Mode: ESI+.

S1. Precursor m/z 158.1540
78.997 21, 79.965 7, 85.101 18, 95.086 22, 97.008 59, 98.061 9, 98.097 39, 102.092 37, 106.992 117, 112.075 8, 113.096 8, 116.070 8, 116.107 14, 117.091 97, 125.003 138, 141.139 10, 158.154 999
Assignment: Tentative composition C9H20NO+. This spectrum alone may not be enough to confirm it. Observed at 7.7 min.

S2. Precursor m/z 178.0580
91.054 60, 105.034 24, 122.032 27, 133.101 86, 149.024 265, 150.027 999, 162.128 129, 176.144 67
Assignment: Neutral losses: C2H4 to 150.027. Formula: undetermined. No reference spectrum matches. Observed at 9.1 min.

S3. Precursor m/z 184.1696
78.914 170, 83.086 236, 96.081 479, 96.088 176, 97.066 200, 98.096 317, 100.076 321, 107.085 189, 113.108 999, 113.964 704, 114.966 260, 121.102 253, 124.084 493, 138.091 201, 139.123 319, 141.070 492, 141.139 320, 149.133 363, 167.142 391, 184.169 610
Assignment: Composition C11H22NO+; not identified further. Observed at 6.7 min.

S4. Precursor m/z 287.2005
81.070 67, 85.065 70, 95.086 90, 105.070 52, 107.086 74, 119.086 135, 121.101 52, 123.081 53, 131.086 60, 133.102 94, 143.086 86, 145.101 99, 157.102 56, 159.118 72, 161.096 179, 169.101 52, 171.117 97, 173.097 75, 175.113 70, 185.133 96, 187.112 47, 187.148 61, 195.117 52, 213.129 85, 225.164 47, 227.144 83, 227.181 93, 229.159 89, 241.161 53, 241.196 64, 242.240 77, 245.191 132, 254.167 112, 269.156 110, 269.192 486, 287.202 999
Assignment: Composition C19H27O2+; not identified further. Observed at 8.5 min.
Peak assignments: 81.070 C6H9+; 85.065 C5H9O+; 95.086 C7H11+; 105.070 C8H9+; 107.086 C8H11+; 119.086 C9H11+; 121.101 C9H13+; 123.081 C8H11O+; 131.086 C10H11+; 133.102 C10H13+; 143.086 C11H11+; 145.101 C11H13+; 157.102 C12H13+; 159.118 C12H15+; 161.096 C11H13O+; 169.101 C13H13+; 171.117 C13H15+; 175.113 C12H15O+; 185.133 C14H17+; 187.112 C13H15O+; 187.148 C14H19+; 225.164 C17H21+ loss of C2H6O2; 227.144 C16H19O+ loss of C3H8O; 227.181 C17H23+ loss of C2H4O2; 229.159 C16H21O+ loss of C3H6O; 241.196 C18H25+ loss of CH2O2; 245.191 C17H25O+ loss of C2H2O; 254.167 C18H22O+•; 287.202 precursor

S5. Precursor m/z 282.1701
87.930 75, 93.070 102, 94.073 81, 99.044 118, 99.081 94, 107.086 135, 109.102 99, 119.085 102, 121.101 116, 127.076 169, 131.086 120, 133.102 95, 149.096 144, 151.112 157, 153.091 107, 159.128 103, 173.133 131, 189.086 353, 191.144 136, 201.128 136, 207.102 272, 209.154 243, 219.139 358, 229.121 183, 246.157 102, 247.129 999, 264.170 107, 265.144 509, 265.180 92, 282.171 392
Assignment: Likely formula C15H20O4 ([M+NH4]+, ion C15H24NO4+). Observed at 8.2 min.
Peak assignments: 93.070 C7H9+; 99.044 C5H7O2+; 99.081 C6H11O+; 107.086 C8H11+; 109.102 C8H13+; 119.085 C9H11+; 121.101 C9H13+; 127.076 C7H11O2+; 131.086 C10H11+; 133.102 C10H13+; 149.096 C10H13O+; 151.112 C10H15O+; 153.091 C9H13O2+; 173.133 C13H17+; 191.144 C13H19O+ loss of C2H5NO3; 201.128 C14H17O+ loss of CH7NO3; 207.102 C12H15O3+ loss of C3H9NO; 209.154 C13H21O2+ loss of C2H3NO2; 219.139 C14H19O2+ loss of CH5NO2; 265.144 C15H21O4+ loss of NH3; 282.171 precursor

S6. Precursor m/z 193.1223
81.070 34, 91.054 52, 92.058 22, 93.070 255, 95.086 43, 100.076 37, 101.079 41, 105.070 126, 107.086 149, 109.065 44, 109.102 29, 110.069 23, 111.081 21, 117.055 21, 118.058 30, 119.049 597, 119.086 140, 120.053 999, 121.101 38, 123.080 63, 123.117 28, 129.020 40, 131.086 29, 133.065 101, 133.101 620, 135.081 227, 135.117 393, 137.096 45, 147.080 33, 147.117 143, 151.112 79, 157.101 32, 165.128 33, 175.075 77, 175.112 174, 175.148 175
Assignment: Composition C12H17O2+; not identified further. Observed at 7.1 min.
Peak assignments: 91.054 C7H7+; 93.070 C7H9+; 95.086 C7H11+ loss of C5H6O2; 105.070 C8H9+ loss of C4H8O2; 107.086 C8H11+ loss of C4H6O2; 109.065 C7H9O+ loss of C5H8O; 119.049 C8H7O+ loss of C4H10O; 119.086 C9H11+ loss of C3H6O2; 123.080 C8H11O+ loss of C4H6O; 133.065 C9H9O+ loss of C3H8O; 133.101 C10H13+ loss of C2H4O2; 135.081 C9H11O+ loss of C3H6O; 135.117 C10H15+ loss of C2H2O2; 137.096 C9H13O+ loss of C3H4O; 147.117 C11H15+ loss of CH2O2; 151.112 C10H15O+ loss of C2H2O; 175.112 C12H15O+ loss of H2O

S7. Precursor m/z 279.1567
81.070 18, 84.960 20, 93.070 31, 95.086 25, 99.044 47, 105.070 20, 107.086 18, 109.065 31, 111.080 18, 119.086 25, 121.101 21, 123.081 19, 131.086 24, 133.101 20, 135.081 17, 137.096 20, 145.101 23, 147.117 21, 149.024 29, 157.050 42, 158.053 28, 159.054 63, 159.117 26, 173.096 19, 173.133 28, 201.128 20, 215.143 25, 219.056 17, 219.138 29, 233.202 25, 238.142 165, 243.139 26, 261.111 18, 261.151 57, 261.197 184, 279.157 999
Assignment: Composition C14H24NaO4+; not identified further. Another ion of the same compound would help confirm this. Observed at 7.0 min.

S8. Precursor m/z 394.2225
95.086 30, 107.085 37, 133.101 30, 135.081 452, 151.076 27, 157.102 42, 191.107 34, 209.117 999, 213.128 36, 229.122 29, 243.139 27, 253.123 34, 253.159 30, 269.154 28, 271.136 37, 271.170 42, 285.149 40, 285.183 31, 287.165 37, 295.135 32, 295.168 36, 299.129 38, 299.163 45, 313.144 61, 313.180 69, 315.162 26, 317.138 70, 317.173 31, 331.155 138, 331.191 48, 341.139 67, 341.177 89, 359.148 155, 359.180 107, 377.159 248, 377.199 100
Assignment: Likely Bisphenol A bis(2,3-dihydroxypropyl) ether, CC(C)(c1ccc(OCC(O)CO)cc1)c1ccc(OCC(O)CO)cc1 or a close isomer (C21H28O6, [M+NH4]+). Class: Benzene and substituted derivatives. Observed at 6.8 min.
Possible structures for C21H28O6 [M+NH4]+ (probability): Bisphenol A bis(2,3-dihydroxypropyl) ether, CC(C)(c1ccc(OCC(O)CO)cc1)c1ccc(OCC(O)CO)cc1, p=45%; not listed, p=55%
Peak assignments: 135.081 C9H11O+; 157.102 C12H13+; 209.117 C12H17O3+; 271.170 C18H23O2+; 285.149 C18H21O3+; 313.144 C19H21O4+ loss of C2H11NO2; 313.180 C20H25O3+ loss of CH7NO3; 317.138 C18H21O5+ loss of C3H11NO; 331.155 C19H23O5+ loss of C2H9NO; 331.191 C20H27O4+ loss of CH5NO2

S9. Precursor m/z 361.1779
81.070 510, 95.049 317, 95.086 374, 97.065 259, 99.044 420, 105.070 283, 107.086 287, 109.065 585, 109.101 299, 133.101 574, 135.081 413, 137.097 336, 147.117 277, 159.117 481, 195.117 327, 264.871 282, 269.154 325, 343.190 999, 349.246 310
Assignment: Likely formula C19H30O4 ([M+K]+, ion C19H30KO4+). Another ion of the same compound would help confirm this. Observed at 8.6 min.
Peak assignments: 81.070 C6H9+; 95.049 C6H7O+; 95.086 C7H11+; 97.065 C6H9O+; 99.044 C5H7O2+; 105.070 C8H9+; 107.086 C8H11+; 109.065 C7H9O+; 109.101 C8H13+; 133.101 C10H13+; 135.081 C9H11O+; 137.097 C9H13O+; 147.117 C11H15+; 159.117 C12H15+; 195.117 C15H15+

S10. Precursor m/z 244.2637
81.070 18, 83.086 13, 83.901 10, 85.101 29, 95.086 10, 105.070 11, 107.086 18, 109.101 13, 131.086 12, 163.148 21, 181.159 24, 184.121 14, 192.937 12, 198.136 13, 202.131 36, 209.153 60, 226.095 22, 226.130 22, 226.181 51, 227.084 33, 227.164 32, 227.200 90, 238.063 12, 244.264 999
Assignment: By mass alone: 85.101 C6H13+. Formula: undetermined. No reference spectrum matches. Observed at 8.9 min.

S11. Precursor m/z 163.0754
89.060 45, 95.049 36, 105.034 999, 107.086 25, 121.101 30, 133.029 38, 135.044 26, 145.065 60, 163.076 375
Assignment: Composition C10H11O2+; not identified further. A better scan would help confirm this. Observed at 7.4 min.
Peak assignments: 105.034 C7H5O+ loss of C3H6O; 145.065 C10H9O+ loss of H2O; 163.076 precursor

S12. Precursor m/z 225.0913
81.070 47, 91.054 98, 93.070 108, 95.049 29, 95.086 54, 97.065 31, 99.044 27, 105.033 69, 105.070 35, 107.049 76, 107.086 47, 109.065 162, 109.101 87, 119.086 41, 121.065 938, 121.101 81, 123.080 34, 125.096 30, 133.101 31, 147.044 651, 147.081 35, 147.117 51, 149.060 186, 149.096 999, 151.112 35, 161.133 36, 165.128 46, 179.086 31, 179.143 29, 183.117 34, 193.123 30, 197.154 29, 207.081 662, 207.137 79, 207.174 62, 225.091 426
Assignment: Composition C15H13O2+; not identified further. Observed at 8.6 min.
Peak assignments: 91.054 C7H7+; 93.070 C7H9+; 105.033 C7H5O+; 107.049 C7H7O+; 109.065 C7H9O+; 121.065 C8H9O+; 147.044 C9H7O2+ loss of C6H6; 149.060 C9H9O2+ loss of C6H4; 207.081 C15H11O+ loss of H2O; 225.091 precursor

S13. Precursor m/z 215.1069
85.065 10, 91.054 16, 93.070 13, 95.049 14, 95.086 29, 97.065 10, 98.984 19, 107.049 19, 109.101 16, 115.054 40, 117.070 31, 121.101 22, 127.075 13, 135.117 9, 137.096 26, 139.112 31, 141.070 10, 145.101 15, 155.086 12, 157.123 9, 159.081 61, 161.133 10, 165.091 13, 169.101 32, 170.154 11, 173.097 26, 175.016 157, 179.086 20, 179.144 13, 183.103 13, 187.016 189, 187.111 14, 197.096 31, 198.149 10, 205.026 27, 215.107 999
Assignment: Composition C14H15O2+; not identified further. Observed at 6.9 min.

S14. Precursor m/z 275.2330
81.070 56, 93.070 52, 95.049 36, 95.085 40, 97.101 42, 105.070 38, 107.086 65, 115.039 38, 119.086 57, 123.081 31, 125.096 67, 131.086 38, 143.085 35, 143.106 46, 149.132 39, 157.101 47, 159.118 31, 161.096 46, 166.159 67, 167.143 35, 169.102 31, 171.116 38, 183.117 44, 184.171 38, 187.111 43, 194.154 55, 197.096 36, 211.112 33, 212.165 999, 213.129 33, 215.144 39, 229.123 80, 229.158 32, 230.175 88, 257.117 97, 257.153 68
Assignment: Tentative composition C14H31N2O3+. Another ion of the same compound would help confirm this. Observed at 6.7 min.
Peak assignments: 81.070 C6H9+; 93.070 C7H9+; 97.101 C7H13+; 107.086 C8H11+; 119.086 C9H11+; 125.096 C8H13O+; 143.106 C8H15O2+; 166.159 C11H20N+; 194.154 C12H20NO+ loss of C2H11NO2; 212.165 C12H22NO2+ loss of C2H9NO; 230.175 C12H24NO3+ loss of C2H7N

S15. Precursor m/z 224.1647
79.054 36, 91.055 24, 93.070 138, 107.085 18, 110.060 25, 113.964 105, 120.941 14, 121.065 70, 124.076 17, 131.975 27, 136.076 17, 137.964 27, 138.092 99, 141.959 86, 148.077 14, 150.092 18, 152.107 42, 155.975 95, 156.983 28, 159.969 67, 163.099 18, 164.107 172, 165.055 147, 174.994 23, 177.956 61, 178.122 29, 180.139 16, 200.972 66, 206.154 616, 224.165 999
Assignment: Likely formula C13H21NO2 ([M+H]+, ion C13H22NO2+). Observed at 8.4 min.
Peak assignments: 79.054 C6H7+; 93.070 C7H9+; 110.060 C6H8NO+; 121.065 C8H9O+; 138.092 C8H12NO+ loss of C5H10O; 152.107 C9H14NO+ loss of C4H8O; 164.107 C10H14NO+ loss of C3H8O; 178.122 C11H16NO+ loss of C2H6O; 206.154 C13H20NO+ loss of H2O; 224.165 precursor

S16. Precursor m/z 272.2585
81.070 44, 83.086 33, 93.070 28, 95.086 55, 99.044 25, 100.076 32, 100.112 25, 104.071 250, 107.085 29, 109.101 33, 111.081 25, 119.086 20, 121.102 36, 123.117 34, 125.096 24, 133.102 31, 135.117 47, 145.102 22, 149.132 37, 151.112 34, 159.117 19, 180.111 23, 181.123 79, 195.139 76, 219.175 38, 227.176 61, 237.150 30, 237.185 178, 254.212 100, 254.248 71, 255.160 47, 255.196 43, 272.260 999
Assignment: Likely formula C16H33NO2 ([M+H]+, ion C16H34NO2+). Observed at 9.1 min.
Peak assignments: 81.070 C6H9+; 83.086 C6H11+; 93.070 C7H9+; 95.086 C7H11+; 99.044 C5H7O2+; 100.076 C5H10NO+; 100.112 C6H14N+; 104.071 C4H10NO2+; 107.085 C8H11+; 109.101 C8H13+; 111.081 C7H11O+; 119.086 C9H11+; 121.102 C9H13+; 123.117 C9H15+; 125.096 C8H13O+; 133.102 C10H13+; 135.117 C10H15+; 149.132 C11H17+; 254.248 C16H32NO+ loss of H2O; 272.260 precursor

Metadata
Source given for the study: environmental samples
MS platform: Q Exactive
Setting: coral reef
Material: reef water dissolved organic matter
Study: Moorea2021 Diel PearlJam Recharge
Tags: Coral reefs, DOM
Accession: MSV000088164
